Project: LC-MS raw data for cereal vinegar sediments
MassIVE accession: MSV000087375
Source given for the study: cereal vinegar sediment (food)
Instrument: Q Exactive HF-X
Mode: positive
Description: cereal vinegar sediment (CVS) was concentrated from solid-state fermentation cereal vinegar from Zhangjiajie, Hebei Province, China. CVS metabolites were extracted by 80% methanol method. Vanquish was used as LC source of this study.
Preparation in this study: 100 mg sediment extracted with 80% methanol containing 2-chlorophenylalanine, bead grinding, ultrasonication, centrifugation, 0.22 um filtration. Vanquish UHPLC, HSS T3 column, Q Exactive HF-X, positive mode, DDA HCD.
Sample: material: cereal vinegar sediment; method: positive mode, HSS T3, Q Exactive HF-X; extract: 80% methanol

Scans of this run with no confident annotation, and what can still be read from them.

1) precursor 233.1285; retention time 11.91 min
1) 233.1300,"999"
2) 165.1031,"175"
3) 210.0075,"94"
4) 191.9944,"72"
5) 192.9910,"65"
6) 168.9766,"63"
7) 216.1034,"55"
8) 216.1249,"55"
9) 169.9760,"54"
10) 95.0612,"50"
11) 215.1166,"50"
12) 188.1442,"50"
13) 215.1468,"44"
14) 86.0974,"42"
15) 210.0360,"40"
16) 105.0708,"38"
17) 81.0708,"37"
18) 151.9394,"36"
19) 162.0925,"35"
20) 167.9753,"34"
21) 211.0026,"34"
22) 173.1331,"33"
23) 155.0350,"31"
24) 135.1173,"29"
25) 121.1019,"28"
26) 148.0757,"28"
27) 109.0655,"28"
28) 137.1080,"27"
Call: Ion C13H17N2O2+, likely [M+H]+ of C13H16N2O2; structure open.

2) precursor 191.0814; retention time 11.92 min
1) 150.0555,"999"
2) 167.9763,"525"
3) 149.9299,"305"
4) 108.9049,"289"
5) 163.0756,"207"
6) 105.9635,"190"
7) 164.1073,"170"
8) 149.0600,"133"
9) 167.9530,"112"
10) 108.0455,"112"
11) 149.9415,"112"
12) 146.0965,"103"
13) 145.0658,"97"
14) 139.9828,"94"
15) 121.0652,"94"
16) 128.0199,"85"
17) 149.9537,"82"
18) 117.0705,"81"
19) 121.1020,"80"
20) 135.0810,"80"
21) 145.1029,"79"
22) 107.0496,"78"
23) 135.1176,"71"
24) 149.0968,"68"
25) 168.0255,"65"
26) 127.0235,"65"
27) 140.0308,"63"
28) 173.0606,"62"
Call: Tentative composition C10H11N2O2+.

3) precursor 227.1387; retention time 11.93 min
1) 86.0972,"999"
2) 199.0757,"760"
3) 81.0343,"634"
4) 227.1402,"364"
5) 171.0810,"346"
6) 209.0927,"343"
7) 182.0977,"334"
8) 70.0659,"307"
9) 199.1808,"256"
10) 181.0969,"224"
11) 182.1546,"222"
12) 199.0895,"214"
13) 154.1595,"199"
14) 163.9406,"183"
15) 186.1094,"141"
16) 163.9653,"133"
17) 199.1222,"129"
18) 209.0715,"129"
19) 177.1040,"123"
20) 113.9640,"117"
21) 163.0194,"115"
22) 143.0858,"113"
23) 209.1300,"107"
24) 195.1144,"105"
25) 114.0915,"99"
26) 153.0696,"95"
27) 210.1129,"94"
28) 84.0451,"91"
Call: Tentative composition C11H19N2O3+. This spectrum alone may not be enough to confirm it.
